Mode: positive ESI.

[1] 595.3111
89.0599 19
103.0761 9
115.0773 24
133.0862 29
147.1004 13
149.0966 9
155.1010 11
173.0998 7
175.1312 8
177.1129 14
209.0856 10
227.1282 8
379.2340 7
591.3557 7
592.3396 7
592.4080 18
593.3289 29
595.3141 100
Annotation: Low-mass fragments fit 149.0966 C10H13O+, 89.0599 C4H9O2+. Often a marker: 89.0599 (polyethylene glycol unit); isomers are possible. Observed at 4.9 min.

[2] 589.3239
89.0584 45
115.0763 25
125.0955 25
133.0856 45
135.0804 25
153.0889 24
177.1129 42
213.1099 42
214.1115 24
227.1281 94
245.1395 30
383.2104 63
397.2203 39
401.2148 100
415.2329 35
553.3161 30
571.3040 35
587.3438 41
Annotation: Ion formula probably C29H49O12+. This scan alone may not settle the call. Observed at 4.9 min.

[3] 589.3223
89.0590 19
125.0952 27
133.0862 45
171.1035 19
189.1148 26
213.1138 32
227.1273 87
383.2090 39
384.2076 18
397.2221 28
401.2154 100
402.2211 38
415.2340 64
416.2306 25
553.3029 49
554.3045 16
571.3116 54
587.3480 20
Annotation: Ion formula probably C29H49O12+. Observed at 4.9 min.
Peak assignments: m/z 571.3116 C29H47O11+ (H2O lost); m/z 415.2340 C21H35O8+ (C8H14O4 lost); m/z 401.2154 C20H33O8+ (C9H16O4 lost); m/z 397.2221 C21H33O7+ (C8H16O5 lost); m/z 227.1273 C12H19O4+; m/z 125.0952 C8H13O+; m/z 89.0590 C4H9O2+

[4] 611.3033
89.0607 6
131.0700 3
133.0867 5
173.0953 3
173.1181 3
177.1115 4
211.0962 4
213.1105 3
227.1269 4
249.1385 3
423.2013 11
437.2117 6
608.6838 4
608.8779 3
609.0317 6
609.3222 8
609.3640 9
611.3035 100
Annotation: The ion is C29H48NaO12+. This scan alone may not settle the call. Observed at 4.9 min.

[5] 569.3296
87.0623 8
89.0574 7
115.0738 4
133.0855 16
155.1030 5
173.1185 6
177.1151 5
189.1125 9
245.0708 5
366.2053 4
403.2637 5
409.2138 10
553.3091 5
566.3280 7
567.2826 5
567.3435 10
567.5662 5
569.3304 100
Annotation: Ion formula probably C30H49O10+. This scan alone may not settle the call. Observed at 4.9 min.

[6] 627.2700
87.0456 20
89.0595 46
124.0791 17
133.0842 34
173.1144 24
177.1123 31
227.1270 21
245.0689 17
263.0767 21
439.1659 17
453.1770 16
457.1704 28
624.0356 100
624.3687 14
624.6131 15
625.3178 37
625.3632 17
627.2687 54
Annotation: Ion formula probably C36H39N2O8+. This ion alone may not settle the call. Observed at 4.9 min.

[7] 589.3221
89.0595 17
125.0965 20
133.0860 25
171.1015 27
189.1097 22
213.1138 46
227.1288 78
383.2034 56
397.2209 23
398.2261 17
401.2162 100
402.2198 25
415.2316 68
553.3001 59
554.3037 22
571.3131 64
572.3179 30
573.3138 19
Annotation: Ion formula probably C29H49O12+. Observed at 4.9 min.
Peak assignments: m/z 571.3131 C29H47O11+ (H2O lost); m/z 553.3001 C29H45O10+ (2 H2O lost); m/z 415.2316 C21H35O8+ (C8H14O4 lost); m/z 401.2162 C20H33O8+ (C9H16O4 lost); m/z 397.2209 C21H33O7+ (C8H16O5 lost); m/z 171.1015 C9H15O3+; m/z 125.0965 C8H13O+; m/z 89.0595 C4H9O2+

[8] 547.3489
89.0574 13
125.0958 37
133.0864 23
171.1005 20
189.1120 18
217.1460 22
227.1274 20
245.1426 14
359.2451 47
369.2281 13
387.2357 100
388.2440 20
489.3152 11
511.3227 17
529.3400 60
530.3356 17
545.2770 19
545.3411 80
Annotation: Ion formula probably C29H47N4O6+. Observed at 4.9 min.
Peak assignments: m/z 529.3400 C29H45N4O5+ (H2O lost); m/z 388.2440 C18H34N3O6+ (C11H13N lost); m/z 387.2357 C18H33N3O6+•; m/z 227.1274 C12H19O4+; m/z 217.1460 C14H19NO+•; m/z 189.1120 C9H17O4+; m/z 171.1005 C9H15O3+; m/z 125.0958 C8H13O+

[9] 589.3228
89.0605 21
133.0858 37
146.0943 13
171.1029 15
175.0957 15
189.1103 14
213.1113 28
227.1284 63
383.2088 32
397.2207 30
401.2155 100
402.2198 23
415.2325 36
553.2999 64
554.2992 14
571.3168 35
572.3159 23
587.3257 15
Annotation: Ion formula probably C29H49O12+. Observed at 4.9 min.
Peak assignments: m/z 572.3159 C29H48O11+•; m/z 553.2999 C29H45O10+ (2 H2O lost); m/z 415.2325 C21H35O8+ (C8H14O4 lost); m/z 401.2155 C20H33O8+ (C9H16O4 lost); m/z 397.2207 C21H33O7+ (C8H16O5 lost); m/z 227.1284 C12H19O4+; m/z 213.1113 C11H17O4+; m/z 175.0957 C8H15O4+; m/z 89.0605 C4H9O2+

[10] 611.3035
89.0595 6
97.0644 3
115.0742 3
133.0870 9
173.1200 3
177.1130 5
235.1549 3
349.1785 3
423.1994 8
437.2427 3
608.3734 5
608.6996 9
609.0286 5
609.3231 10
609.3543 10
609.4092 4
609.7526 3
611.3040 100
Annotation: The ion is C29H48NaO12+. This scan alone may not settle the call. Observed at 4.9 min.

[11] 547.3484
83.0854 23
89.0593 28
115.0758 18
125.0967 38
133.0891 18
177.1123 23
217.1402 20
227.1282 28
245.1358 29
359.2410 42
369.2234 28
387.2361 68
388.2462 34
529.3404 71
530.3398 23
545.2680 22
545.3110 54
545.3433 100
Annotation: The ion is C28H51O10+. This scan alone may not settle the call. Observed at 4.9 min.

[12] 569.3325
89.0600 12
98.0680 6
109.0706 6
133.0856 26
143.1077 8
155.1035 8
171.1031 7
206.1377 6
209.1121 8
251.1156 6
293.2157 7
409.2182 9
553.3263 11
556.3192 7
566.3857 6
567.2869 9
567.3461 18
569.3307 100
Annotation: Ion formula probably C30H49O10+. This scan alone may not settle the call. Observed at 4.9 min.

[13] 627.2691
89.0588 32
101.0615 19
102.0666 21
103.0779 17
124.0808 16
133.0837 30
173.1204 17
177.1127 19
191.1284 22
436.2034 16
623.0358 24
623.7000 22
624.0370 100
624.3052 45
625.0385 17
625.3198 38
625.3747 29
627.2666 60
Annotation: Ion formula probably C36H39N2O8+. This ion alone may not settle the call. Much of the strong signal is not assigned to this ion. Observed at 4.9 min.

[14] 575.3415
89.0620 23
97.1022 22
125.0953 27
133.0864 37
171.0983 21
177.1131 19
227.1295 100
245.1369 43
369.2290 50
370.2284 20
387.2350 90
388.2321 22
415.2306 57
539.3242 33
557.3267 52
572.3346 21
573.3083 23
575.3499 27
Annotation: The ion is C29H51O11+. This scan alone may not settle the call. Observed at 5.0 min.

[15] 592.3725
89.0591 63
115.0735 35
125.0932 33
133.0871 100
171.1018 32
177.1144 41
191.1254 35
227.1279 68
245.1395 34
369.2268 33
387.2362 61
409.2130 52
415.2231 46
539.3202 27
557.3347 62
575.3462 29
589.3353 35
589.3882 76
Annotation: Mass differences fit NH3 to 575.3462, H2O + NH3 to 557.3347. Low-mass fragments fit 171.1018 C9H15O3+, 89.0591 C4H9O2+. Often a marker: 89.0591 (polyethylene glycol unit); isomers are possible. Observed at 5.0 min.

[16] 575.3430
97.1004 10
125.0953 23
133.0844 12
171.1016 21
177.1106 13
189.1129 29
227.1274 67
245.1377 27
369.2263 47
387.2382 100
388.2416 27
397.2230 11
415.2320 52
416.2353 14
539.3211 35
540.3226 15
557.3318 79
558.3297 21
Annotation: Ion formula probably C29H51O11+. Observed at 5.0 min.
Peak assignments: m/z 557.3318 C29H49O10+ (H2O lost); m/z 539.3211 C29H47O9+ (2 H2O lost); m/z 415.2320 C21H35O8+ (C8H16O3 lost); m/z 397.2230 C21H33O7+ (C8H18O4 lost); m/z 387.2382 C20H35O7+ (C9H16O4 lost); m/z 369.2263 C20H33O6+; m/z 245.1377 C12H21O5+; m/z 227.1274 C12H19O4+; m/z 189.1129 C9H17O4+; m/z 171.1016 C9H15O3+; m/z 125.0953 C8H13O+; m/z 97.1004 C7H13+

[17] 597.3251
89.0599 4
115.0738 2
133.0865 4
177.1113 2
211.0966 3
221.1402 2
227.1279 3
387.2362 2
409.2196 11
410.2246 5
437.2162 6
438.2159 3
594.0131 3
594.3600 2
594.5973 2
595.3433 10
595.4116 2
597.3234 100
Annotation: Ion formula probably C29H50NaO11+. Observed at 5.0 min.
Peak assignments: m/z 597.3234 C29H50NaO11+ precursor; m/z 437.2162 C21H34NaO8+ (C8H16O3 lost); m/z 409.2196 C20H34NaO7+ (C9H16O4 lost); m/z 227.1279 C12H19O4+; m/z 211.0966 C11H15O4+; m/z 89.0599 C4H9O2+

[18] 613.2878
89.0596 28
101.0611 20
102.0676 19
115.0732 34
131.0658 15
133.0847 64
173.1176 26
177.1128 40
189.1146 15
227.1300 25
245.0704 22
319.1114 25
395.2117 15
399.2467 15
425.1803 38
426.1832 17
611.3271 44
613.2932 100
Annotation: Low-mass fragments fit 173.1176 C9H17O3+, 89.0596 C4H9O2+. Often a marker: 89.0596 (polyethylene glycol unit); isomers are possible. Observed at 5.0 min.

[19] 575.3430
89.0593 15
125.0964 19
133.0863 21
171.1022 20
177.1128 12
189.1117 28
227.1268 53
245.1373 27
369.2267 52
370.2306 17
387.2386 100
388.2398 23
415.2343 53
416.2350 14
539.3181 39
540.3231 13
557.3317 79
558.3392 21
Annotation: Ion formula probably C29H51O11+. Observed at 5.0 min.
Peak assignments: m/z 558.3392 C29H50O10+•; m/z 557.3317 C29H49O10+ (H2O lost); m/z 387.2386 C20H35O7+ (C9H16O4 lost); m/z 369.2267 C20H33O6+; m/z 245.1373 C12H21O5+; m/z 227.1268 C12H19O4+; m/z 189.1117 C9H17O4+; m/z 171.1022 C9H15O3+; m/z 125.0964 C8H13O+; m/z 89.0593 C4H9O2+

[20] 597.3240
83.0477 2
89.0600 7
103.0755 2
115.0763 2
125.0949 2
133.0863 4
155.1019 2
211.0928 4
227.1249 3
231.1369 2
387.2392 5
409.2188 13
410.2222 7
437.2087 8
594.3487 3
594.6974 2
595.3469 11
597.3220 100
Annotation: The ion is C29H50NaO11+. This scan alone may not settle the call. Observed at 5.0 min.

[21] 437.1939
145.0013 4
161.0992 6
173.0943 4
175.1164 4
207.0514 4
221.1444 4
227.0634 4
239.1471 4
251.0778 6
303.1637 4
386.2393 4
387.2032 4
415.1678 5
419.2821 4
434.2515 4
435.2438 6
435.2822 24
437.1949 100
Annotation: Ion formula probably C24H30NaO6+. This scan alone may not settle the call. Observed at 5.0 min.

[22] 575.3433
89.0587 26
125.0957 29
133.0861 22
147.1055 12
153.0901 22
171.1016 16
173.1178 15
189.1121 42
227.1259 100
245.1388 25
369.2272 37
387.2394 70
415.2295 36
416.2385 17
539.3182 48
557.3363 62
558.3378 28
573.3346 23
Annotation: The ion is C29H51O11+. This scan alone may not settle the call. Observed at 5.0 min.

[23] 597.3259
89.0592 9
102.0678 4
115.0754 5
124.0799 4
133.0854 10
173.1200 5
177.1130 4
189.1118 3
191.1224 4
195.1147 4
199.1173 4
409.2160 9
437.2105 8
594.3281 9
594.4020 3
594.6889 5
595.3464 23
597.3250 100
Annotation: Ion formula probably C29H50NaO11+. This scan alone may not settle the call. Observed at 5.0 min.

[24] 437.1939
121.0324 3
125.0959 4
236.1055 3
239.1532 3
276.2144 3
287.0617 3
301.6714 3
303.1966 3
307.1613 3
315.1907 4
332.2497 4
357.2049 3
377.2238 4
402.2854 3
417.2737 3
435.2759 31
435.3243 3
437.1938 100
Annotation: Ion formula probably C24H30NaO6+. This scan alone may not settle the call. Observed at 5.0 min.

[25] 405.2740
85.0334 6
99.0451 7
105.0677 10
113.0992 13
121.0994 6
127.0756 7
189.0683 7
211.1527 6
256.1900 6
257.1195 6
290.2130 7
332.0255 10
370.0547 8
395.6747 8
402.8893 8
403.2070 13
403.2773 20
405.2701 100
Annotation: Low-mass fragments fit 127.0756 C7H11O2+. Observed at 5.0 min.
